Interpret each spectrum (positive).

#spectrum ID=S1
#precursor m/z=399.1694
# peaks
399.1702: 100 C25H23N2O3+ precursor
369.1237: 37 C23H17N2O3+ loss of C2H6
367.1447: 16 C24H19N2O2+ loss of CH4O
370.1260: 11
384.1458: 6 C24H20N2O3+•
311.1549: 4
Annotation: Likely formula C25H22N2O3 ([M+H]+, ion C25H23N2O3+). RT = 527 s.
Candidates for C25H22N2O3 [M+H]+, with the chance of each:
- 7% COc1ccc2c(c1OC)C(=O)N1c3ccccc3N=C(c3ccc(C)cc3)CC21
- 6% COc1ccc2c(c1OC)C(=O)N1c3ccc(C)cc3N=C(c3ccccc3)CC21
- 87% something else

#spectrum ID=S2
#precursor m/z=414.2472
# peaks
414.2485: 100 C21H36NO7+ precursor
336.2171: 98 C19H30NO4+ loss of C2H6O3
396.2380: 86 C21H34NO6+ loss of H2O
378.2273: 44 C21H32NO5+ loss of 2 H2O
292.1909: 37 C17H26NO3+
97.0642: 24 C6H9O+
195.1734: 21 C13H23O+
397.2405: 21
130.0495: 20 C5H8NO3+
337.2200: 20
167.1423: 16 C11H19O+
368.2431: 14 C20H34NO5+ loss of CH2O2
102.0546: 12 C4H8NO2+
293.1965: 11
280.1436: 10 C19H20O2+•
350.2334: 10
249.1840: 9 C16H25O2+
194.0819: 9
Annotation: Best ion formula, uncertain: C21H36NO7+. RT = 530 s

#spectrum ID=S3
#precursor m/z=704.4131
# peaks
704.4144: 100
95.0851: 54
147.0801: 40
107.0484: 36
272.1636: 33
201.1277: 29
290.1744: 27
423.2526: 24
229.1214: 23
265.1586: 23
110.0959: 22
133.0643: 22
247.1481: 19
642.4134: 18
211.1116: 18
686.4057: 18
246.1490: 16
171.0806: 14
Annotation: Mass differences fit H2O to 686.4057. Small ions: 110.0959 C7H12N+, 95.0851 C7H11+. Ranked ion formulas (unconfirmed): C42H58NO8+ (score 0.44, explains 100%). RT = 535 s

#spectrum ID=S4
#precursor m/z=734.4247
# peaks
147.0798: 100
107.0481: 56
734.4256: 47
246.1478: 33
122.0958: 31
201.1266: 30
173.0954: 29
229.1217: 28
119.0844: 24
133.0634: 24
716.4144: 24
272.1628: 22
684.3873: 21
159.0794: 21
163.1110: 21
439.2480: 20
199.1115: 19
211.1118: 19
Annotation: Mass differences fit H2O to 716.4144. Small ions: 122.0958 C8H12N+, 119.0844 C9H11+. Ranked ion formulas (unconfirmed): C36H64NO14+ (score 0.46, explains 100%); C43H60NO9+ (score 0.13, explains 100%). RT = 542 s

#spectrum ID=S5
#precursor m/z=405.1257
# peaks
405.1256: 100 C23H21N2O3S+ precursor
346.0892: 65 C21H16NO2S+ loss of C2H5NO
281.0829: 43 C20H11NO+•
331.0655: 40 C20H13NO2S+•
314.0634: 32 C20H12NOS+ loss of C3H9NO2
105.0694: 30 C8H9+
119.0483: 29 C8H7O+
347.0927: 14
315.0680: 13
282.0866: 13
332.0676: 13
330.0588: 12 C20H12NO2S+ loss of C3H9NO
121.0638: 12 C8H9O+
256.0756: 8
270.0917: 5
120.0512: 5
358.2384: 4
387.1788: 4
Annotation: Best ion formula, uncertain: C23H21N2O3S+. This ion alone may not settle the call. RT = 549 s

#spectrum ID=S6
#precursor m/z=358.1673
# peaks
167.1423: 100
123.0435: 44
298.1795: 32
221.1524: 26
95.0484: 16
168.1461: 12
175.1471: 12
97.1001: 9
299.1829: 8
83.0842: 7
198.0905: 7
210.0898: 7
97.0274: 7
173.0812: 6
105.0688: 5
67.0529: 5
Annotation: Small ions: 105.0688 C8H9+, 97.1001 C7H13+, 83.0842 C6H11+. Ranked ion formulas (unconfirmed): C17H28NO5S+ (score 0.14, explains 90%). RT = 550 s

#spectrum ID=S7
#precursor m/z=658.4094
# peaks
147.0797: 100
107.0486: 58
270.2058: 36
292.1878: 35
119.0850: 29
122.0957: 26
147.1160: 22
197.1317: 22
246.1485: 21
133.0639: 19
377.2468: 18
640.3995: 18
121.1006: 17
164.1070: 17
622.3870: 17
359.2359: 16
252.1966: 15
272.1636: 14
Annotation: Mass differences fit H2O to 640.3995, 2 H2O to 622.3870. Small ions: 164.1070 C10H14NO+, 147.1160 C11H15+, 122.0957 C8H12N+, 121.1006 C9H13+, 119.0850 C9H11+. Ranked ion formulas (unconfirmed): C41H56NO6+ (score 0.28, explains 96%). RT = 551 s

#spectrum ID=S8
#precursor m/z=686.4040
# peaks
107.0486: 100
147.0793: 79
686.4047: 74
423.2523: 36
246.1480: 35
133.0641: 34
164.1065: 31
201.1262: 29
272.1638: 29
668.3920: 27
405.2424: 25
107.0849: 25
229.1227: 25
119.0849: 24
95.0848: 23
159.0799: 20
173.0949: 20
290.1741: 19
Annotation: Mass differences fit H2O to 668.3920. Small ions: 119.0849 C9H11+, 107.0849 C8H11+, 95.0848 C7H11+. RT = 552 s

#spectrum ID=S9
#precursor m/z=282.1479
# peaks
282.1480: 100 C18H20NO2+ precursor
186.0909: 28 C12H12NO+ loss of C6H8O
212.1068: 23 C14H14NO+ loss of C4H6O
173.0828: 22 C11H11NO+•
93.0695: 17 C7H9+
214.0858: 16 C13H12NO2+ loss of C5H8
172.0750: 13 C11H10NO+
144.0801: 11 C10H10N+
130.0645: 9 C9H8N+
224.1061: 8 C15H14NO+ loss of C3H6O
109.0645: 7 C7H9O+
167.1426: 7
174.0891: 6
91.0535: 6 C7H7+
225.1133: 5 C15H15NO+•
158.0606: 5
197.0823: 5 C13H11NO+•
210.0901: 4 C14H12NO+ loss of C4H8O
Annotation: Best ion formula, uncertain: C18H20NO2+. RT = 566 s

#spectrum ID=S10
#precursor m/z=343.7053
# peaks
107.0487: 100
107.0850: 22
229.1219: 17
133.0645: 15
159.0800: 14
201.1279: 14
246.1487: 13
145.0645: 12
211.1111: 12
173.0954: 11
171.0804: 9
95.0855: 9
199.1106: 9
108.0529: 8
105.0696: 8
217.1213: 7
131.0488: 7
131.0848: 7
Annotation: Small ions: 131.0848 C10H11+, 107.0850 C8H11+, 105.0696 C8H9+, 95.0855 C7H11+. RT = 583 s

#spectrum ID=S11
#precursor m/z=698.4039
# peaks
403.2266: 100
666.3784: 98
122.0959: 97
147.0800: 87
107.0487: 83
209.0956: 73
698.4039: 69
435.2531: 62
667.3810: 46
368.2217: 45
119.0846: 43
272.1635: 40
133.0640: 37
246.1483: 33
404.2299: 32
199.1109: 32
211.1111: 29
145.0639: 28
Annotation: Mass differences fit CH4O to 666.3784. Small ions: 122.0959 C8H12N+, 119.0846 C9H11+. RT = 586 s

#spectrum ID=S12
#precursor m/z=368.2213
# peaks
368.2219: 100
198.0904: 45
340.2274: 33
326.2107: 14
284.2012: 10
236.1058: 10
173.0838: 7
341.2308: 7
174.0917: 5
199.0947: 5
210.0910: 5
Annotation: Mass differences fit CO to 340.2274, C2H2O to 326.2107. Ranked ion formulas (unconfirmed): C23H30NO3+ (score 0.62, explains 79%). Top candidate: [M+H]+ of C23H29NO3. Under C23H30NO3+: main product ions: 340.2274 C22H30NO2+, 326.2107 C21H28NO2+, 284.2012 C19H26NO+, 236.1058 C16H14NO+, 210.0910 C14H12NO+, 198.0904 C13H12NO+. RT = 602 s

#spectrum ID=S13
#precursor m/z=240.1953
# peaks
125.0591: 100 C7H9O2+
223.1687: 38 C14H23O2+ loss of NH3
97.0642: 31 C6H9O+
113.0591: 12 C6H9O2+
126.0628: 8
79.0541: 7 C6H7+
139.1111: 6 C9H15O+
224.1725: 6
99.0433: 5 C5H7O2+
205.1573: 4 C14H21O+ loss of H2O + NH3
81.0689: 4
69.0332: 3
163.1477: 3
Annotation: Best ion formula, uncertain: C14H26NO2+. RT = 605 s

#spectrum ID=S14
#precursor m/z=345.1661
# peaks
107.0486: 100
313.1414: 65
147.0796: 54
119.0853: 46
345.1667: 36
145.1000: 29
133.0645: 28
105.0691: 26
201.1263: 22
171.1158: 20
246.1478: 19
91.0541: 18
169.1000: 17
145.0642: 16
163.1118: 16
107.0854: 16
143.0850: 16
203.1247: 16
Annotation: Mass differences fit CH4O to 313.1414. Small ions: 171.1158 C13H15+, 169.1000 C13H13+, 163.1118 C11H15O+, 145.1000 C11H13+, 143.0850 C11H11+, 119.0853 C9H11+, 107.0854 C8H11+, 105.0691 C8H9+, 91.0541 C7H7+. Commonly read as 91.0541 (benzyl or tropylium), though other structures fit. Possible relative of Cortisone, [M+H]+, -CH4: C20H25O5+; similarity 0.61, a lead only. RT = 618 s

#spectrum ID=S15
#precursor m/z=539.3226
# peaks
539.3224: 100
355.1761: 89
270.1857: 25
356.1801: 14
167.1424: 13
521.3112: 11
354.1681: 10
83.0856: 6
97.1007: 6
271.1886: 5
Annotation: Mass differences fit H2O to 521.3112. Ranked ion formulas (unconfirmed): C26H53O7P2+ (score 0.63, explains 100%). Top candidate: [M+H]+ of C26H52O7P2. Under C26H53O7P2+: fragments: 521.3112 C26H51O6P2+, 355.1761 C15H33O5P2+, 167.1424 C11H19O+, 97.1007 C7H13+, 83.0856 C6H11+. RT = 626 s

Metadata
Organism or sample type: Burkholderia
Instrument: impact
Time: 48 h
Medium: LB
Strain: Burkholderia thailandensis E264
Extract: ethyl acetate
Title: Burkholderia trimethoprim LB
MassIVE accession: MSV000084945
